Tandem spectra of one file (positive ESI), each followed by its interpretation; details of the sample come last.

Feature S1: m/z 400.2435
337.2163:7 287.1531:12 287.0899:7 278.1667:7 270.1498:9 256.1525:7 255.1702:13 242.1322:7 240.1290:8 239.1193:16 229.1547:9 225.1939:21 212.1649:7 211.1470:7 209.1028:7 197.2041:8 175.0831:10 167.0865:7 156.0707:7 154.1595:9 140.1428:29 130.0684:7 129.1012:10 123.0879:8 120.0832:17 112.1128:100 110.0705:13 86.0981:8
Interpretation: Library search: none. No confident formula. Small ions: 154.1595 C10H20N+, 140.1428 C9H18N+, 110.0705 C5H8N3+. tR 3.3 min.

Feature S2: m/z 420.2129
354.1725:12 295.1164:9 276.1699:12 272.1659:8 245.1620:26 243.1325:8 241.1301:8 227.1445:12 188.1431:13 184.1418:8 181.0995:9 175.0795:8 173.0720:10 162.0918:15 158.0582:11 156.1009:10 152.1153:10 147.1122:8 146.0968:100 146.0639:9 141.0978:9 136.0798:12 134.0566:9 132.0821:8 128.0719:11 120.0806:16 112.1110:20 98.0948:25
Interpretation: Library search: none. No confident formula. Small ions: 147.1122 C6H15N2O2+, 146.0968 C10H12N+, 120.0806 C8H10N+. tR 3.3 min.

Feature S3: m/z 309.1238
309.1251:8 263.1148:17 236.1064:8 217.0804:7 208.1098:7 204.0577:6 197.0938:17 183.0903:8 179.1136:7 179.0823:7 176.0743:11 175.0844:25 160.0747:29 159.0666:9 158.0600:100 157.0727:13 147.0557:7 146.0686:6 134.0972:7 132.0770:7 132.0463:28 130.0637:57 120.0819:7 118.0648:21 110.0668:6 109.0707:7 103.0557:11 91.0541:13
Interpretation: Ion formula probably C18H17N2O3+. This scan alone may not settle the call. tR 2.9 min.
Annotated peaks: 309.1251 C18H17N2O3+ precursor; 236.1064 C16H14NO+ loss of C2H3NO2; 160.0747 C10H10NO+; 158.0600 C10H8NO+; 147.0557 C8H7N2O+; 118.0648 C8H8N+; 91.0541 C7H7+

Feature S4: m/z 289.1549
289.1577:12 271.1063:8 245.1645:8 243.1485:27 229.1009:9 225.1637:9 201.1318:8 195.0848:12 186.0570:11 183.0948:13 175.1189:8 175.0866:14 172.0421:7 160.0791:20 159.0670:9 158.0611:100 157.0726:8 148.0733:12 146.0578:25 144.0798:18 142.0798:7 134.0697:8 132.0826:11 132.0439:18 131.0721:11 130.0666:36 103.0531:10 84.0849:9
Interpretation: Ion C16H21N2O3+, likely [M+H]+ of C16H20N2O3; structure open. tR 2.9 min.

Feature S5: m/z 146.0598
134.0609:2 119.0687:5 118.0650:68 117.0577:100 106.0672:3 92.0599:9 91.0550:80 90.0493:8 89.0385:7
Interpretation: The ion is C9H8NO+. Class: Indoles and derivatives. This scan alone may not settle the call. tR 3.1 min.
Annotated peaks: 118.0650 C8H8N+ loss of CO; 117.0577 C8H7N+•; 91.0550 C7H7+ loss of C2HNO; 89.0385 C7H5+ loss of C2H3NO

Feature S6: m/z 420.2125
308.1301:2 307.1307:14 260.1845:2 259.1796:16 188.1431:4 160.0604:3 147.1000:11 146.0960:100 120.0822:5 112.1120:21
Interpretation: Ion formula probably C21H30N3O6+. tR 3.5 min.
Annotated peaks: 307.1307 C18H17N3O2+•; 259.1796 C16H23N2O+; 146.0960 C10H12N+; 112.1120 C7H14N+

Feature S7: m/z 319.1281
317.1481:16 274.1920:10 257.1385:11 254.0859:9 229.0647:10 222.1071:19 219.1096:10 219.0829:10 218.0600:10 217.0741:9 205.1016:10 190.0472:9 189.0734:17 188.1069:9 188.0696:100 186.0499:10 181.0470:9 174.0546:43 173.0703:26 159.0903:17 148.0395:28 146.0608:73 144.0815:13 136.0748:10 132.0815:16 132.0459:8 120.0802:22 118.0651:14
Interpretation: Ion C16H19N2O5+, likely [M+H]+ of C16H18N2O5; structure open. Class: Carboxylic acids and derivatives. tR 2.9 min.
Annotated peaks: 218.0600 C15H8NO+; 188.1069 C12H14NO+; 188.0696 C11H10NO2+; 174.0546 C10H8NO2+; 173.0703 C10H9N2O+; 148.0395 C8H6NO2+; 144.0815 C10H10N+; 136.0748 C8H10NO+; 132.0815 C9H10N+; 120.0802 C8H10N+; 118.0651 C8H8N+
Ranked candidates for C16H18N2O5 [M+H]+: COC(=O)CCC(=O)NC(Cc1c[nH]c2ccccc12)C(=O)O, p=0.11; O=COCCCC(=O)NC(Cc1c[nH]c2ccccc12)C(=O)O, p=0.06; O=C(O)CCCC(=O)NC(Cc1c[nH]c2ccccc12)C(=O)O (in silico), p=0.04; none of these, p=0.79

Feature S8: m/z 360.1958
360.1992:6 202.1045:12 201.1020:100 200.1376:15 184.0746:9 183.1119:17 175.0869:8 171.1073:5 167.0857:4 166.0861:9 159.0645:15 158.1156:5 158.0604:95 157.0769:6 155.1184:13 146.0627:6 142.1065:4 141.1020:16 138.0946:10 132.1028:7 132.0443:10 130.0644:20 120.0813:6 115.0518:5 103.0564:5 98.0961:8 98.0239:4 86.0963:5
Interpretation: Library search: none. No confident formula. Small ions: 155.1184 C8H15N2O+, 130.0644 C9H8N+, 120.0813 C8H10N+, 98.0961 C6H12N+, 86.0963 C5H12N+. tR 3.0 min.

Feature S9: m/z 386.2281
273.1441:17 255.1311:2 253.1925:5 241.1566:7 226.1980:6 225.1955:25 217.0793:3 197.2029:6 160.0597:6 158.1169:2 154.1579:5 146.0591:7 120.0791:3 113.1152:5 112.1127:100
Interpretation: Ion formula probably C18H32N3O6+. tR 3.2 min.
Annotated peaks: 273.1441 C12H21N2O5+; 225.1955 C13H25N2O+; 160.0597 C6H10NO4+; 154.1579 C10H20N+; 146.0591 C9H8NO+; 112.1127 C7H14N+

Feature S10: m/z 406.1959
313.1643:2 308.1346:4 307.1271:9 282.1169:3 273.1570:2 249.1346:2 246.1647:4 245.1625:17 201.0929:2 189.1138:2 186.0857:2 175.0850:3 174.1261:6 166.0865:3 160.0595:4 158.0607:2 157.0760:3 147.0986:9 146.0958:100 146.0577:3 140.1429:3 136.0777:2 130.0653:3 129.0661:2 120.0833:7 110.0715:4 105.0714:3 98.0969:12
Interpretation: Ion formula probably C20H28N3O6+. tR 3.1 min.
Annotated peaks: 307.1271 C15H19N2O5+ loss of C5H9NO; 146.0958 C10H12N+; 110.0715 C5H8N3+; 98.0969 C6H12N+

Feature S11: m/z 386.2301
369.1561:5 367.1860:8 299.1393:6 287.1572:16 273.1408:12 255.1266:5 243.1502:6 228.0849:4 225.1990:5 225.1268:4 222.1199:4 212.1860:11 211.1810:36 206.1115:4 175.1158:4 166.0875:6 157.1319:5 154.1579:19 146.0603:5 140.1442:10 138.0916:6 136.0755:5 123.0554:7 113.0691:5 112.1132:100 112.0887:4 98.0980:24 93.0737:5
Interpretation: Ion formula probably C18H32N3O6+. This scan alone may not settle the call. tR 2.9 min.

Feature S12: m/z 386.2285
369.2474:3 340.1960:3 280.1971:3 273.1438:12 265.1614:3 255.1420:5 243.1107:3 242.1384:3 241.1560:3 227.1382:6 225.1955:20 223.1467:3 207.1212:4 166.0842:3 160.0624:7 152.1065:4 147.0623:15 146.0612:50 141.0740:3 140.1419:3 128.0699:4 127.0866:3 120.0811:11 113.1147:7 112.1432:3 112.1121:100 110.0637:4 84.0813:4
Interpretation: Ion formula probably C18H32N3O6+. This scan alone may not settle the call. tR 3.2 min.
Annotated peaks: 273.1438 C12H21N2O5+; 227.1382 C11H19N2O3+; 225.1955 C13H25N2O+; 128.0699 C6H10NO2+; 120.0811 C8H10N+; 112.1121 C7H14N+; 84.0813 C5H10N+

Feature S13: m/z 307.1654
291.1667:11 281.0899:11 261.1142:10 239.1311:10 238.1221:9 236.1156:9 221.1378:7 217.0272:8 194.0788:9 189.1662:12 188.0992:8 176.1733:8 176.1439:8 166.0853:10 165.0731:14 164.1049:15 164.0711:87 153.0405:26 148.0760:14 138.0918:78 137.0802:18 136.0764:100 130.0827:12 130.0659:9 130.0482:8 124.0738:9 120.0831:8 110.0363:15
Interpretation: Ion formula probably C16H23N2O4+. Another ion of the same compound would help confirm this. tR 3.4 min.
Annotated peaks: 176.1439 C12H18N+; 166.0853 C9H12NO2+; 164.0711 C9H10NO2+; 148.0760 C9H10NO+; 138.0918 C8H12NO+; 136.0764 C8H10NO+; 130.0659 C9H8N+; 110.0363 C6H6O2+•

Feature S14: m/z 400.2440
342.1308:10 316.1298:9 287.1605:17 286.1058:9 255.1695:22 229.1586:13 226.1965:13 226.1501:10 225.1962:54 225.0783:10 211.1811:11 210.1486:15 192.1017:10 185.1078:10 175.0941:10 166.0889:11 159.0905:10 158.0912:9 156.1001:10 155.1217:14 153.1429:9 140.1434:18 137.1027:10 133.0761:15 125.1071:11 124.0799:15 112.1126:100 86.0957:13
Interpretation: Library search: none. Candidate ion formulas, none certain: C19H34N3O6+, score 0.28. Small ions: 140.1434 C9H18N+, 133.0761 C8H9N2+, 125.1071 C7H13N2+, 112.1126 C7H14N+, 86.0957 C5H12N+. tR 3.3 min.

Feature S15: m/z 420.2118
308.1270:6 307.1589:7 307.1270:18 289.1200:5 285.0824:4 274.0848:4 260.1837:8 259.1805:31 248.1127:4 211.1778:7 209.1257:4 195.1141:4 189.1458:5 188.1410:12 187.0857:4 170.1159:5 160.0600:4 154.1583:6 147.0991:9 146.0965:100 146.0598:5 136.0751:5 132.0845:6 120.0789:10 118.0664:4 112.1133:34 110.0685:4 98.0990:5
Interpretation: Ion formula probably C21H30N3O6+. tR 3.5 min.
Annotated peaks: 308.1270 C19H18NO3+; 307.1270 C15H19N2O5+; 259.1805 C16H23N2O+; 160.0600 C6H10NO4+; 154.1583 C10H20N+; 146.0965 C10H12N+; 146.0598 C9H8NO+; 136.0751 C8H10NO+

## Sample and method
Species: Mus musculus
Mass spectrometer: impact
Extract: methanol-water (1:1)
Material: caecum tissue
Method: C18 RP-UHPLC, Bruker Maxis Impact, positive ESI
Health: healthy
Dataset: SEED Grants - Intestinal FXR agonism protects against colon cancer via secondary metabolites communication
